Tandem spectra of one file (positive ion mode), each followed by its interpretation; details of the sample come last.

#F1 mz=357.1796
strong (>30%): 121.0647 [C8H9O+] 137.0594 [C8H9O2+]
medium (5-30%): 129.0696 [C10H9+] 157.0644 [C11H9O+] 174.0673 175.0749 [C11H11O2+] 189.0905 [C12H13O2+] 233.0801 [C13H13O4+] 279.1010 [C18H15O3+ (C2H10N2O lost)] 357.1782 [precursor]
Interpretation: Likely formula C20H24N2O4 ([M+H]+, ion C20H25N2O4+). Confidence 0.83. Retention 8.3 min.

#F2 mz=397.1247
strong (>30%): 137.0593 [C8H9O2+] 175.0751 [C11H11O2+] 189.0904 [C12H13O2+] 233.0804 [C13H13O4+] 397.1247 [precursor]
medium (5-30%): 129.0699 [C10H9+] 149.0596 [C9H9O2+] 157.0645 [C11H9O+] 174.0672 [C11H10O2+•] 311.1257 [C17H20NaO4+ (C3H2O3 lost)]
Interpretation: Tentative composition C20H22NaO7+. Confidence 0.57. Retention 8.3 min.
Possible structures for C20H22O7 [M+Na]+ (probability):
  Nortrachelogenin, COc1cc(CC2COC(=O)C2(O)Cc2ccc(O)c(OC)c2)ccc1O 33%
  Hydroxymatairesinol, COc1cc(CC2C(=O)OCC2C(O)c2ccc(O)c(OC)c2)ccc1O 3%
  none of these 64%

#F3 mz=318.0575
strong (>30%): 107.0493 [C7H7O+] 135.0438 [C8H7O2+] 205.0854 [C12H13O3+]
medium (5-30%): 79.0547 [C6H7+] 81.0703 [C6H9+] 95.0495 [C6H7O+] 153.0544 [C8H9O3+] 201.0899 229.0859 265.1068
Interpretation: Likely formula C13H13NO7 ([M+Na]+, ion C13H13NNaO7+). Likely class: Carboxylic acids and derivatives. Another ion of the same compound would help confirm this. Confidence 0.88. Retention 7.6 min.

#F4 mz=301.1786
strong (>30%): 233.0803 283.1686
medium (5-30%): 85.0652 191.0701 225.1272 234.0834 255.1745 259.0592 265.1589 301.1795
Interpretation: Ion formula C19H25O3+; adduct and structure open. Retention 8.3 min.

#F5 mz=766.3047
strong (>30%): 137.0593 [C8H9O2+] 189.0904 [C12H13O2+] 233.0801 [C13H13O4+]
medium (5-30%): 157.0643 [C11H9O+] 175.0748 [C11H11O2+] 311.1265 [C19H19O4+] 329.1366 [C19H21O5+] 357.1313 [C20H21O6+]
weak (<5%): 138.0627 279.1005 [C18H15O3+]
Interpretation: Likely Nortrachelogenin, COc1cc(CC2COC(=O)C2(O)Cc2ccc(O)c(OC)c2)ccc1O or a close isomer (C20H22O7, [2M+NH4]+). Another ion of the same compound would help confirm this. Confidence 0.75. Retention 8.3 min.

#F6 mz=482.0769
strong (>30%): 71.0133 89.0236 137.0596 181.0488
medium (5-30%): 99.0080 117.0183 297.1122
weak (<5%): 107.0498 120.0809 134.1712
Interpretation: Candidate ion formulas, none certain: C16H20NO16+ (score 0.80, explains 85%). If C16H20NO16+: assigned ions: 181.0488 C9H9O4+, 137.0596 C8H9O2+, 120.0809 C8H10N+, 117.0183 C4H5O4+, 107.0498 C7H7O+, 99.0080 C4H3O3+, 89.0236 C3H5O3+, 71.0133 C3H3O2+. Retention 7.9 min.

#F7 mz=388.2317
strong (>30%): 107.0857 [C8H11+] 151.0385 [C8H7O3+] 167.1061 [C10H15O2+] 289.1795 [C18H25O3+ (CH9NO4 lost)] 307.1894 [C18H27O4+ (CH7NO3 lost)]
medium (5-30%): 261.1845 [C17H25O2+] 291.1947 [C18H27O3+ (CH7NO4 lost)] 296.0673 308.1927 335.1838 [C19H27O5+ (2 H2O + NH3 lost)]
Interpretation: Likely formula C19H30O7 ([M+NH4]+, ion C19H34NO7+). Confidence 0.90. Retention 8.3 min.

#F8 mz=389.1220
strong (>30%): 151.0386 [C8H7O3+] 167.1063 [C10H15O2+] 307.1888
medium (5-30%): 107.0857 [C8H11+] 114.0915 137.0595 [C8H9O2+] 149.0962 [C10H13O+] 153.0543 [C8H9O3+] 289.1793 308.1926
Interpretation: Tentative composition C20H21O8+. Confidence 0.71. Retention 8.2 min.

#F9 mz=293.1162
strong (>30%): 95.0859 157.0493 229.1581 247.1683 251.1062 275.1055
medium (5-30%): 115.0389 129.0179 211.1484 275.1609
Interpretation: Tentative composition C19H17O3+. Much of the strong signal is not assigned to this ion. Retention 8.2 min.

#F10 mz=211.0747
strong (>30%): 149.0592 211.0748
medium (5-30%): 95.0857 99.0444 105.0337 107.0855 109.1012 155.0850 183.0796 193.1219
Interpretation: Ion formula C14H11O2+; adduct and structure open. Retention 8.2 min.

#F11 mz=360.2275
strong (>30%): 60.0814 [C3H10N+] 360.2260 [precursor]
medium (5-30%): 85.0285 [C4H5O2+] 139.0386 [C7H7O3+] 159.0920 [C10H11N2+] 163.0746 [C10H11O2+] 188.0703 [C11H10NO2+] 201.1233 [C9H17N2O3+] 231.0765 [C12H11N2O3+] 273.1587 [C16H21N2O2+ (C4H9NO lost)]
Interpretation: Tentative composition C20H30N3O3+. A better scan would help confirm this. Confidence 0.82. Retention 7.5 min.

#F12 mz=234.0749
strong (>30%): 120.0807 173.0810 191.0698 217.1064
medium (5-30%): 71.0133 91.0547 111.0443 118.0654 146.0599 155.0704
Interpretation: Mass differences fit HNCO to 191.0698. Small ions: 155.0704 C8H11O3+, 120.0807 C8H10N+, 118.0654 C8H8N+, 111.0443 C6H7O2+, 91.0547 C7H7+, 71.0133 C3H3O2+. Retention 8.2 min.

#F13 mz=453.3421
strong (>30%): 322.2476 [C18H32N3O2+] 435.3320 [C24H43N4O3+ (H2O lost)] 453.3437 [precursor]
medium (5-30%): 114.0917 [C6H12NO+] 136.9872 209.1649 [C12H21N2O+] 228.1592 [C12H22NO3+] 339.2756 [C18H35N4O2+] 340.2572 436.3354
Interpretation: Tentatively O=C1CCCCCNC(=O)CCCCCNC(=O)CCCCCNC(=O)CCCCCN1 (C24H44N4O4, [M+H]+). Confidence 0.63. Retention 7.6 min.
Possible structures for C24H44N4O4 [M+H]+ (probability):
  O=C1CCCCCNC(=O)CCCCCNC(=O)CCCCCNC(=O)CCCCCN1 63%
  none of these 37%

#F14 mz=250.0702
strong (>30%): 136.0754 [C8H10NO+] 149.0230 [C8H5O3+] 161.0956
medium (5-30%): 59.0498 [C3H7O+] 71.0133 [C3H3O2+] 83.0861 107.0494 [C7H7O+] 118.0779 [C9H10+•] 119.0492 [C8H7O+] 157.0864
Interpretation: Tentative composition C12H12NO5+. Confidence 0.63. Retention 7.5 min.

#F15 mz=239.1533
strong (>30%): 239.1535 [precursor]
medium (5-30%): 59.0498 105.0337 163.0750 183.0911 [C12H11N2+ (C4H8 lost)] 198.1272 [C14H16N+ (C2H3N lost)] 208.1116 [C15H14N+ (CH5N lost)] 210.1278 [C15H16N+ (CH3N lost)]
weak (<5%): 182.0961 [C13H12N+ (C3H7N lost)] 209.1146
Interpretation: Tentative composition C16H19N2+. Confidence 0.89. Retention 7.6 min.

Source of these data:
The study covers: Bacteria, Fungi
MS platform: Q Exactive Plus
Sample: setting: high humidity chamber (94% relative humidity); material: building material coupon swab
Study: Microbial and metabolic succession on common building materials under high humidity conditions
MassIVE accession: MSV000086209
